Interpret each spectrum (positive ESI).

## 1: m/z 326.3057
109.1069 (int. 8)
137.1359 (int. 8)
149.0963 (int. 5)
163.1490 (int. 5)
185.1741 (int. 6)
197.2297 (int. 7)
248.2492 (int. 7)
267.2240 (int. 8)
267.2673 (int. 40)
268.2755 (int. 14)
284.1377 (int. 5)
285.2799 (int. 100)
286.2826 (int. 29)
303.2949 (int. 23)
Tentative composition C20H40NO2+. Elutes at 5.5 min.
Candidates for C20H36O2 [M+NH4]+, with the chance of each: 0.19 Sclareol, C=CC(C)(O)CCC1C(C)(O)CCC2C(C)(C)CCCC21C; 0.81 something else

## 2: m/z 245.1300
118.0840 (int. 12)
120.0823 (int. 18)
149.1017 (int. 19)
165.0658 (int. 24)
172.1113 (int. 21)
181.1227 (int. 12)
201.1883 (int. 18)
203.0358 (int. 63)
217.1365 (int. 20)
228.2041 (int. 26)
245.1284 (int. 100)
Tentative composition C14H17N2O2+. A better scan would help confirm this. Elutes at 5.5 min.

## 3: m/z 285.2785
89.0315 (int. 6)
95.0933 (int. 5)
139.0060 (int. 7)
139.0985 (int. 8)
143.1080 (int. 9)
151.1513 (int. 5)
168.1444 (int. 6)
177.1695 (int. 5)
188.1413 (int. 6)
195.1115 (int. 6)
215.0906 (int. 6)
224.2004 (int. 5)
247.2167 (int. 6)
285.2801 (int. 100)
Tentative composition C18H37O2+. May be an in-source fragment. Elutes at 5.5 min.

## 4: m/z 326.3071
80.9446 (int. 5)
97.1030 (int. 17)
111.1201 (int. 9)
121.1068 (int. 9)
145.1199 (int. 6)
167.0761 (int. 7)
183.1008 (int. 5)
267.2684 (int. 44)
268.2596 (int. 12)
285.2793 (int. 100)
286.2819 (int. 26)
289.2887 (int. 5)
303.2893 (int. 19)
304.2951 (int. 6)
Peaks explained: 285.2793 C18H37O2+, 267.2684 C18H35O+. Tentative composition C20H40NO2+. Elutes at 5.5 min.

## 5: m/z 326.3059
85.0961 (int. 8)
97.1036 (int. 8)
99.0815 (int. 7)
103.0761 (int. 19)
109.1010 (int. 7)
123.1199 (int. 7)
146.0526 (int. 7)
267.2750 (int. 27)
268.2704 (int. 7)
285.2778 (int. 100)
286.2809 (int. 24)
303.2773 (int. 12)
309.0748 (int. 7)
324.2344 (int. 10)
Main product ions: 285.2778 C18H37O2+, 103.0761 C5H11O2+. Tentative composition C20H40NO2+. Elutes at 5.5 min.
Candidates for C20H36O2 [M+NH4]+, with the chance of each: 0.19 Sclareol, C=CC(C)(O)CCC1C(C)(O)CCC2C(C)(C)CCCC21C; 0.03 Labd-13-ene-8,15-diol, CC(=CCO)CCC1C(C)(O)CCC2C(C)(C)CCCC21C; 0.78 something else

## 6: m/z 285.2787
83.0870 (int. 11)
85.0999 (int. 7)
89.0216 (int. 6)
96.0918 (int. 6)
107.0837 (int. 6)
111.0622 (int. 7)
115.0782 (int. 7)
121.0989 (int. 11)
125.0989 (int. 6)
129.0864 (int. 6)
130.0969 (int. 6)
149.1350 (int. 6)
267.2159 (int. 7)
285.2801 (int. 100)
Tentative composition C18H37O2+. Elutes at 5.5 min.

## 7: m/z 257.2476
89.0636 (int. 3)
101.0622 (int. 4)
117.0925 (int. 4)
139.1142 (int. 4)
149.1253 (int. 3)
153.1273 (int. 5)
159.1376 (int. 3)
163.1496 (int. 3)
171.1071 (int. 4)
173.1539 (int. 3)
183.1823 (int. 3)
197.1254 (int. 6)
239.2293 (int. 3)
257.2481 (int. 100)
Low-mass fragments fit 117.0925 C6H13O2+. Elutes at 5.5 min.

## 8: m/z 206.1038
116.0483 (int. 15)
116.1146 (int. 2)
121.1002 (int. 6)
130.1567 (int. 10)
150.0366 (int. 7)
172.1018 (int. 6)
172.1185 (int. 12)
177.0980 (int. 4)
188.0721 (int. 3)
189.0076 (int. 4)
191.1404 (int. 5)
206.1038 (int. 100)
Tentative composition C9H20NS2+. Elutes at 5.5 min.

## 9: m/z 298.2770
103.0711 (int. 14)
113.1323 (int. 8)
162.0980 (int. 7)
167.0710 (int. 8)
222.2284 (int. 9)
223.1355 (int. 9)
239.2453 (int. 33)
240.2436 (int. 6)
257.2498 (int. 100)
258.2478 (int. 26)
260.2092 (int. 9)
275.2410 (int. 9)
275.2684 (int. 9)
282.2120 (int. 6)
Tentative composition C18H36NO2+. A better scan would help confirm this. Elutes at 5.6 min.

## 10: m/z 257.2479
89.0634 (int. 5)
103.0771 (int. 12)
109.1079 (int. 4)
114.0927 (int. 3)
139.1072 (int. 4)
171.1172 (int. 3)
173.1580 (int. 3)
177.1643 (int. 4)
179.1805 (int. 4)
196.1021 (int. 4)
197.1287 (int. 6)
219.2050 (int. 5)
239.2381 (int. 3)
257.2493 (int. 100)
Tentative composition C16H33O2+. Elutes at 5.6 min.

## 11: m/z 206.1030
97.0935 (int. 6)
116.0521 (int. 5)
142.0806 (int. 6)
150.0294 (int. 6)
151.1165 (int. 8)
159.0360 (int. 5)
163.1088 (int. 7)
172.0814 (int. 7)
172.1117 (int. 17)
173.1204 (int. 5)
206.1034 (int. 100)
Tentative composition C9H20NS2+. Elutes at 5.6 min.

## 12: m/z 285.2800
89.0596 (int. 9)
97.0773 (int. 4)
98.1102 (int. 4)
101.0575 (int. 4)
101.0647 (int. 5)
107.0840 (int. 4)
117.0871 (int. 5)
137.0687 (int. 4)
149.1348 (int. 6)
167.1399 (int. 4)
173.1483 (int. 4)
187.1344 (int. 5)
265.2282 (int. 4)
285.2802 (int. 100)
Tentative composition C18H37O2+. Elutes at 5.6 min.

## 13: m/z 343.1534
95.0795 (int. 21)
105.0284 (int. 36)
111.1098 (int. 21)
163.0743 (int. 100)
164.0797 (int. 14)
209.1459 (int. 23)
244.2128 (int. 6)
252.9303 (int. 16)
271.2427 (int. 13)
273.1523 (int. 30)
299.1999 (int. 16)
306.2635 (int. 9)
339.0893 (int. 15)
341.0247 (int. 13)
[M+H]+ of C20H22O5, probably Di(propylene glycol) dibenzoate, CC(COCC(C)OC(=O)c1ccccc1)OC(=O)c1ccccc1. Much of the strong signal is not assigned to this ion. Elutes at 5.8 min.

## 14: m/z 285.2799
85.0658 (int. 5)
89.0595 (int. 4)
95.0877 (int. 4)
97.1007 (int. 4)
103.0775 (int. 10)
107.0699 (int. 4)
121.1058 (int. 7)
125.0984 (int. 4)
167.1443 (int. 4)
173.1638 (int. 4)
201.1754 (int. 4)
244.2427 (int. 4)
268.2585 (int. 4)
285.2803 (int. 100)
Tentative composition C18H37O2+. A better scan would help confirm this. Elutes at 5.8 min.

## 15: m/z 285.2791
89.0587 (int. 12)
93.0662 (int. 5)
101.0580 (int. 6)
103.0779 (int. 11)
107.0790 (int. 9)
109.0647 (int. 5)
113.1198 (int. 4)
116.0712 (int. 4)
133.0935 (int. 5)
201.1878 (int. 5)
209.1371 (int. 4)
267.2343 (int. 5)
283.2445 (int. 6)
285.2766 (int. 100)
Tentative composition C18H37O2+. Elutes at 5.9 min.

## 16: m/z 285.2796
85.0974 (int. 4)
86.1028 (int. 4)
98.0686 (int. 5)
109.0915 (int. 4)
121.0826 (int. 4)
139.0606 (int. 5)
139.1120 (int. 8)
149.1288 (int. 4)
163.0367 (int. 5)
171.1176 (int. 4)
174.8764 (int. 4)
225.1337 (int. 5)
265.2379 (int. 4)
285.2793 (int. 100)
Tentative composition C18H37O2+. A better scan would help confirm this. Elutes at 5.9 min.

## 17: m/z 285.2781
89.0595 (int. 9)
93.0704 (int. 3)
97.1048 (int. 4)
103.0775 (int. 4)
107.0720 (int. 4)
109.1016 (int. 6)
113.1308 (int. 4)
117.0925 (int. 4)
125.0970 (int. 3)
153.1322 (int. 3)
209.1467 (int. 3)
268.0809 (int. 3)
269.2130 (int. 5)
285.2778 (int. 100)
Tentative composition C18H37O2+. Elutes at 5.9 min.

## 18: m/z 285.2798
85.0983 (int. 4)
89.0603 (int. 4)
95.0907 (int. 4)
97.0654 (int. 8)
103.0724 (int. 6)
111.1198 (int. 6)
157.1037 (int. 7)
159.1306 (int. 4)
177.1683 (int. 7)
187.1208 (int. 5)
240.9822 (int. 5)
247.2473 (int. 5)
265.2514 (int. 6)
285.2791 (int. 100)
Tentative composition C18H37O2+. A better scan would help confirm this. Elutes at 6.0 min.

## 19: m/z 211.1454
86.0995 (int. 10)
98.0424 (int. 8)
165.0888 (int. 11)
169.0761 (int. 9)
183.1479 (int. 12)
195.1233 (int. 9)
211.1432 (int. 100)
C11H19N2O2+; most likely C11H18N2O2 as [M+H]+. No structure assigned. Class: Carboxylic acids and derivatives. A better scan would help confirm this. Elutes at 6.0 min.
Candidates for C11H18N2O2 [M+H]+, with the chance of each: 0.32 Cyclo(proline-leucine), CC(C)CC1NC(=O)C2CCCN2C1=O; 0.05 CCCCC1NC(=O)C2CCCN2C1=O; 0.63 something else

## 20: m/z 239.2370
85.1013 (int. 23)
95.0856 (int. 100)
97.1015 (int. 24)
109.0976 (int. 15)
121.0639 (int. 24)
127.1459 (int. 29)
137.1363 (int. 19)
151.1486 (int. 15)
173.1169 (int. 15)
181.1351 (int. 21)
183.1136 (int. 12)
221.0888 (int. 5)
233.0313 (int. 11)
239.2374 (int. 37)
Main product ions: 97.1015 C7H13+, 95.0856 C7H11+, 85.1013 C6H13+. C16H31O+; most likely C16H30O as [M+H]+. No structure assigned. Elutes at 6.0 min.
Candidates for C16H30O [M+H]+, with the chance of each: 0.29 Muscone, CC1CCCCCCCCCCCCC(=O)C1; 0.71 something else

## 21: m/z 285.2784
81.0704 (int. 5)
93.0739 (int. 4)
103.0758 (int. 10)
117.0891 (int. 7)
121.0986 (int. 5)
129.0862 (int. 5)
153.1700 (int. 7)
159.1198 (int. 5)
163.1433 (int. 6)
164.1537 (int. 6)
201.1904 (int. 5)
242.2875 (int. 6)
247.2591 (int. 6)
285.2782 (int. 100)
Tentative composition C18H37O2+. Elutes at 6.1 min.

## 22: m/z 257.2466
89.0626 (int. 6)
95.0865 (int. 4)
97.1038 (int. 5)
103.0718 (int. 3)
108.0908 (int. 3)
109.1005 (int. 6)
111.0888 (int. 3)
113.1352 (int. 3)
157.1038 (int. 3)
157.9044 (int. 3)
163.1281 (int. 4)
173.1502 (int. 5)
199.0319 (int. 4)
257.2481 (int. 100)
Assigned ions: 109.1005 C8H13+, 95.0865 C7H11+. Tentative composition C16H33O2+. Elutes at 6.1 min.

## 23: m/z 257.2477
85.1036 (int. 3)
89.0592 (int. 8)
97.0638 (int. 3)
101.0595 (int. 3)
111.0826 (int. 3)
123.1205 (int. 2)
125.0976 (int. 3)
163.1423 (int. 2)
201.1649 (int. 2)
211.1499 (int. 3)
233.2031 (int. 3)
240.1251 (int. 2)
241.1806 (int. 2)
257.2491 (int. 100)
Fragment formulas: 125.0976 C8H13O+, 101.0595 C5H9O2+, 97.0638 C6H9O+. Tentative composition C16H33O2+. Elutes at 6.1 min.

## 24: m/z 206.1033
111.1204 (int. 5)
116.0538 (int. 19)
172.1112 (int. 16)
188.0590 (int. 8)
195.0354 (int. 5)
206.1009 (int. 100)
Tentative composition C9H20NS2+. Elutes at 6.1 min.

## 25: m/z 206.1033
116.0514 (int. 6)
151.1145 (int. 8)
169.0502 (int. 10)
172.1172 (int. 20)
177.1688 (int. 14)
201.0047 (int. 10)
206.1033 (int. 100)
Fragments: 172.1172 C9H18NS+, 116.0514 C5H10NS+. Tentative composition C9H20NS2+. Elutes at 6.2 min.

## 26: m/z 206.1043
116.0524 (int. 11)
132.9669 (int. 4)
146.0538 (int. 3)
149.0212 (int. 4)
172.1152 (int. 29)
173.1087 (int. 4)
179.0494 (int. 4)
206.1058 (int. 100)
Formula candidates: C9H20NS2+ 0.08. Losses from the precursor: H2S to 172.1152. Elutes at 6.2 min.

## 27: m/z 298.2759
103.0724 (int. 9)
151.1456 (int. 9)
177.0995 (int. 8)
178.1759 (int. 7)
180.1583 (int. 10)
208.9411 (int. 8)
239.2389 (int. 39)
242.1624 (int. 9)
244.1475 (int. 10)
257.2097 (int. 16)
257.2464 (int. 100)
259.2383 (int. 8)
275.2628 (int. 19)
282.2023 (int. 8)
Peaks explained: 257.2464 C16H33O2+, 239.2389 C16H31O+. Tentative composition C18H36NO2+. Elutes at 6.2 min.

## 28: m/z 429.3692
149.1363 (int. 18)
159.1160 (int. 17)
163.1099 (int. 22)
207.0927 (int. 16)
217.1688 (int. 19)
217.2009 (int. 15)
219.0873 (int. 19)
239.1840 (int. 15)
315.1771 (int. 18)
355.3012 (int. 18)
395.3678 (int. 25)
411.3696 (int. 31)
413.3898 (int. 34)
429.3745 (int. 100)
Tentative composition C29H49O2+. The call may need more than this one scan. Much of the strong signal is not assigned to this ion. Elutes at 6.2 min.

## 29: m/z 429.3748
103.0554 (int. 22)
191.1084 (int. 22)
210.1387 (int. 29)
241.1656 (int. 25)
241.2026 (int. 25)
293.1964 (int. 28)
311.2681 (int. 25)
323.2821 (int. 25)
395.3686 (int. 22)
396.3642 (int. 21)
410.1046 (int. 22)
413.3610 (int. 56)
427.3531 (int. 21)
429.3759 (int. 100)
Not annotated. Elutes at 6.3 min.

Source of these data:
Mass spectrometer: maXis
Run type: blank
Project: Staphylococcus healthy skin isolates
Repository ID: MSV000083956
